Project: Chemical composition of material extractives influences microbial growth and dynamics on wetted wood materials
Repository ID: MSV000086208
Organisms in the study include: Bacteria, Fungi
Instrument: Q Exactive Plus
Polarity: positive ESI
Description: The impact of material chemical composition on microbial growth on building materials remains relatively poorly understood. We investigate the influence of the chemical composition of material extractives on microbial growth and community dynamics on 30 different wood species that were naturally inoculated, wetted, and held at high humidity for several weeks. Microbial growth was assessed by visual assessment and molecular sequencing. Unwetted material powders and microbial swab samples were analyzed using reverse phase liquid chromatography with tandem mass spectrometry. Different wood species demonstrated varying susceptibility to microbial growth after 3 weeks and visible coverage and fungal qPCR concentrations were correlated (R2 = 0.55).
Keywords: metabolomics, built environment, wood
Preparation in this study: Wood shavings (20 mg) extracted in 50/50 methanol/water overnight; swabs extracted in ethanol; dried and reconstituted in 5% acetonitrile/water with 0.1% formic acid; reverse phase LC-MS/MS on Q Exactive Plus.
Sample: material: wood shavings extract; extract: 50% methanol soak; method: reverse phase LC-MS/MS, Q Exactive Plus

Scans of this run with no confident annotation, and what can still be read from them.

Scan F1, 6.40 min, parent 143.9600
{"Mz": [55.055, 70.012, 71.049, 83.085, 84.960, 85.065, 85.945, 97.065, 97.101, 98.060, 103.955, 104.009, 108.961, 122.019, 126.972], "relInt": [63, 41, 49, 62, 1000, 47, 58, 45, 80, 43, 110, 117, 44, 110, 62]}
No confident formula. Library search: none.

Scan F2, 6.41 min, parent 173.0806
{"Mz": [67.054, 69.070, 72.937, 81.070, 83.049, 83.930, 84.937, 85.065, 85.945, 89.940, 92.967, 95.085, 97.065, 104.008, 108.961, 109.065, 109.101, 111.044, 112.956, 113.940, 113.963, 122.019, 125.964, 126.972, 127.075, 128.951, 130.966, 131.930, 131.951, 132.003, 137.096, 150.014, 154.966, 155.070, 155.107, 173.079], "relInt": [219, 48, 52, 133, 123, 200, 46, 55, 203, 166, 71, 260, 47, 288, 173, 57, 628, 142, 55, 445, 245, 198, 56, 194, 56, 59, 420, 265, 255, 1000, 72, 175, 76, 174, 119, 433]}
Tentative composition C8H13O4+. Possibly formed in the source. Some main peaks are unassigned, so the spectrum may be mixed.

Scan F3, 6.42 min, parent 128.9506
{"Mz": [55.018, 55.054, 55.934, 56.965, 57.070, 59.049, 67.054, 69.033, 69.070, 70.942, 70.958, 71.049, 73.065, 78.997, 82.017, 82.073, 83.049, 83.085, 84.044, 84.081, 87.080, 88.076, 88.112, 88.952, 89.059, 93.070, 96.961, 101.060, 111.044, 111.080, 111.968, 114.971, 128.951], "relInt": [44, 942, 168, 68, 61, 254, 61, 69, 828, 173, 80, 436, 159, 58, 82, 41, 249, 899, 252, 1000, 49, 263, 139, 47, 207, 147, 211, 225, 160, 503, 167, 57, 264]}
No confident formula. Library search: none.

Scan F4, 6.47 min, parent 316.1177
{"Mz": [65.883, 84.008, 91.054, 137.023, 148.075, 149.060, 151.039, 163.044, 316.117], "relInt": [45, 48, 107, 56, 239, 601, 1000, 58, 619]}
Formula candidates: C17H18NO5+ (score 0.83, explains 87%). Top candidate: [M+H]+ of C17H17NO5. If C17H18NO5+: assigned ions: 151.039 C8H7O3+, 149.060 C9H9O2+, 148.075 C9H10NO+, 137.023 C7H5O3+, 91.054 C7H7+, 84.008 C3H2NO2+. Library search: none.

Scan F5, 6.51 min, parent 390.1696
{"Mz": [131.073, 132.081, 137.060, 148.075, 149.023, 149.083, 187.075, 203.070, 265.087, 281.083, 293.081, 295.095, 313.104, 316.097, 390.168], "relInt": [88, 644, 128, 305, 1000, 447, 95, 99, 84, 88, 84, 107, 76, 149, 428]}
Formula candidates: C24H24NO4+ (score 0.69, explains 96%); C16H28N3O6S+ (score 0.10, explains 96%). If C24H24NO4+: peaks explained: 316.097 C20H14NO3+, 295.095 C18H15O4+, 293.081 C18H13O4+, 281.083 C17H13O4+, 265.087 C17H13O3+, 203.070 C12H11O3+, 187.075 C12H11O2+, 149.023 C8H5O3+, 148.075 C9H10NO+, 137.060 C8H9O2+, 132.081 C9H10N+. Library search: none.

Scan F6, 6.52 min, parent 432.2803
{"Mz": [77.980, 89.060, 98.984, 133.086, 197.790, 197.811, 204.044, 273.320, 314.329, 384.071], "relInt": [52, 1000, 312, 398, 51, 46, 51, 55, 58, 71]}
[M+NH4]+ of C18H38O10, probably Nonaethylene glycol, OCCOCCOCCOCCOCCOCCOCCOCCOCCO. Likely class: Organooxygen compounds. A better scan would help confirm this. (p = 0.82).
Annotated peaks: 133.086 C6H13O3+ (piece *CCOCCOCCO); 89.060 C4H9O2+ (piece *CCOCCO)
Structure candidates for C18H38O10 [M+NH4]+, most likely first: Nonaethylene glycol, OCCOCCOCCOCCOCCOCCOCCOCCOCCO 0.82; not listed 0.18

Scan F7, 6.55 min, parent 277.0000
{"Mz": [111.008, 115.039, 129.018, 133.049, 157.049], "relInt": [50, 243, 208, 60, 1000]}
Fragments with one fitting formula: 115.039 C5H7O3+, 111.008 C5H3O3+. Formula candidates: C9H9O8S+ (score 0.27, explains 73%). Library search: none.

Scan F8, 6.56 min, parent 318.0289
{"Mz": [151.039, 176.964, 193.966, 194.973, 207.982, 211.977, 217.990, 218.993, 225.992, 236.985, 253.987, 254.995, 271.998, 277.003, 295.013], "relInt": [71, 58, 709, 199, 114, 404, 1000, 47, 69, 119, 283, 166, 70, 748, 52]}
Formula candidates: C11H12NO8S+ (score 0.33, explains 92%). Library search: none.

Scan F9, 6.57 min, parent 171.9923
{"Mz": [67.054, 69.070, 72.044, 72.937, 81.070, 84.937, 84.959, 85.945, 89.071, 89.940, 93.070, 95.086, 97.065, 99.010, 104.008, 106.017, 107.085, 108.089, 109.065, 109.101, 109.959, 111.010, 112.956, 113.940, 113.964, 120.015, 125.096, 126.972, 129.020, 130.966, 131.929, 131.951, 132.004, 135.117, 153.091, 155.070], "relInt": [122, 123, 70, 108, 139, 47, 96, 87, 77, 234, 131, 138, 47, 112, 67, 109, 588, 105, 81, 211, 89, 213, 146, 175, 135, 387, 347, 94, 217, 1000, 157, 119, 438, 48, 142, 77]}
Reads as inorganic or metal-containing ion. A better scan would help confirm this. (p = 0.78)

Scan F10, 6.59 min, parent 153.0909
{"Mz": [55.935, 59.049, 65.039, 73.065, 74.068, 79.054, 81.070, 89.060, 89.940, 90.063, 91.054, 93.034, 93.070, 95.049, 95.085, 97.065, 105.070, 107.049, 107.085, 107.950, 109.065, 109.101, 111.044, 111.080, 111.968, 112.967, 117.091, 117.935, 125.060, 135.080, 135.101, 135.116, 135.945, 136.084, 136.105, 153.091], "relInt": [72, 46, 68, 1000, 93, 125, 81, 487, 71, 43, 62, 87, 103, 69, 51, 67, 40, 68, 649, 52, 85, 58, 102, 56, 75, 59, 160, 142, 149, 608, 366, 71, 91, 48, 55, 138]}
C9H13O2+; most likely C9H12O2 as [M+H]+. No structure assigned. (p = 0.75).
Annotated peaks: 153.091 C9H13O2+ precursor; 135.080 C9H11O+ (H2O lost); 125.060 C7H9O2+ (C2H4 lost); 111.080 C7H11O+ (C2H2O lost); 111.044 C6H7O2+ (C3H6 lost); 109.101 C8H13+ (CO2 lost); 109.065 C7H9O+ (C2H4O lost); 107.085 C8H11+ (CH2O2 lost); 107.049 C7H7O+ (C2H6O lost); 105.070 C8H9+ (CH4O2 lost); 97.065 C6H9O+ (C3H4O lost); 95.085 C7H11+ (C2H2O2 lost); 95.049 C6H7O+ (C3H6O lost); 93.070 C7H9+ (C2H4O2 lost); 93.034 C6H5O+ (C3H8O lost); 91.054 C7H7+ (C2H6O2 lost); 81.070 C6H9+ (C3H4O2 lost); 79.054 C6H7+ (C3H6O2 lost); 73.065 C4H9O+ (C5H4O lost); 65.039 C5H5+ (C4H8O2 lost); 59.049 C3H7O+ (C6H6O lost)

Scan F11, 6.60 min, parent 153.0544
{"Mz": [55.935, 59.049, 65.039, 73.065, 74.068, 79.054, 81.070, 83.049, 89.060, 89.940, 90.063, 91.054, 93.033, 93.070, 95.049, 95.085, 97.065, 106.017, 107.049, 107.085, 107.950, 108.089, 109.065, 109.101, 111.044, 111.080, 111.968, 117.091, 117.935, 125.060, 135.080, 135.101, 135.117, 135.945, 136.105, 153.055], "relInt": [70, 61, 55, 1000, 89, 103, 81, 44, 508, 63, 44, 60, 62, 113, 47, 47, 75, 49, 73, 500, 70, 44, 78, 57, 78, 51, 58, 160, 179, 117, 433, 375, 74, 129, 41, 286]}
The ion is C8H9O3+.

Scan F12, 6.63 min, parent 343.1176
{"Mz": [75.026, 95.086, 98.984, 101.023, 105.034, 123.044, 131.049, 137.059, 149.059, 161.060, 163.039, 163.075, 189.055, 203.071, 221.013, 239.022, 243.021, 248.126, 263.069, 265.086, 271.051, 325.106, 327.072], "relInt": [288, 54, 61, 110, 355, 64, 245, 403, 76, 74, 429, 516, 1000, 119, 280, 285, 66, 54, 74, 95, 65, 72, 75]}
Tentative composition C19H19O6+. (p = 0.65).
Annotated peaks: 325.106 C19H17O5+ (H2O lost); 265.086 C17H13O3+ (C2H6O3 lost); 263.069 C17H11O3+ (C2H8O3 lost); 203.071 C12H11O3+ (C7H8O3 lost); 189.055 C11H9O3+ (C8H10O3 lost); 163.075 C10H11O2+ (C9H8O4 lost); 163.039 C9H7O3+ (C10H12O3 lost); 161.060 C10H9O2+ (C9H10O4 lost); 149.059 C9H9O2+ (C10H10O4 lost); 137.059 C8H9O2+; 131.049 C9H7O+; 123.044 C7H7O2+; 105.034 C7H5O+; 101.023 C4H5O3+; 95.086 C7H11+

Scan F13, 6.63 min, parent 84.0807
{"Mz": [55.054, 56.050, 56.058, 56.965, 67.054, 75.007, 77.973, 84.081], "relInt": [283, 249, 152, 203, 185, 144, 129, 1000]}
The ion is C5H10N+. A better scan would help confirm this. (p = 0.98).
Annotated peaks: 84.081 C5H10N+ precursor; 67.054 C5H7+ (NH3 lost); 56.050 C3H6N+ (C2H4 lost); 55.054 C4H7+ (CH3N lost)

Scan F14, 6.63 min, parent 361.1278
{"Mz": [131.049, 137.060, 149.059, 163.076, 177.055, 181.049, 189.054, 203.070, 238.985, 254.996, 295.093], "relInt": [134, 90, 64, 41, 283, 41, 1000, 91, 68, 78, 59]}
C19H21O7+; most likely C19H20O7 as [M+H]+. No structure assigned. (p = 0.77).
Annotated peaks: 203.070 C12H11O3+ (C7H10O4 lost); 189.054 C11H9O3+ (C8H12O4 lost); 181.049 C9H9O4+ (C10H12O3 lost); 177.055 C10H9O3+ (C9H12O4 lost); 163.076 C10H11O2+ (C9H10O5 lost); 149.059 C9H9O2+; 137.060 C8H9O2+; 131.049 C9H7O+

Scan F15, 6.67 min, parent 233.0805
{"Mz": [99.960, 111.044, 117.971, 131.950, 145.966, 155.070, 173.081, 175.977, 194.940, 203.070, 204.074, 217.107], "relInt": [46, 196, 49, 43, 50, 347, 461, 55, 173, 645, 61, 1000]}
Tentative composition C11H14NaO4+. This ion alone may not settle the call.

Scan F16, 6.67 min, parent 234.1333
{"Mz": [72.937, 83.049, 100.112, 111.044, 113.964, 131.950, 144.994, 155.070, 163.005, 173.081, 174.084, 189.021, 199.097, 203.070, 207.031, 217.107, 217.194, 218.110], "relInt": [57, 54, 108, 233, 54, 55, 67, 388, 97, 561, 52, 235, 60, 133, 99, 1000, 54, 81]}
Tentatively Lactone G (AA-DEG), O=C1CCCCC(=O)OCCOCCO1 (C10H16O5, [M+NH4]+). (p = 0.52).
Annotated peaks: 217.107 C10H17O5+ (NH3 lost); 199.097 C10H15O4+ (H2O + NH3 lost); 173.081 C8H13O4+ (C2H7NO lost); 155.070 C8H11O3+ (C2H9NO2 lost); 111.044 C6H7O2+ (C4H13NO3 lost); 83.049 C5H7O+ (C5H13NO4 lost)
Structure candidates for C10H16O5 [M+NH4]+, most likely first: Lactone G (AA-DEG), O=C1CCCCC(=O)OCCOCCO1 0.52; not listed 0.48
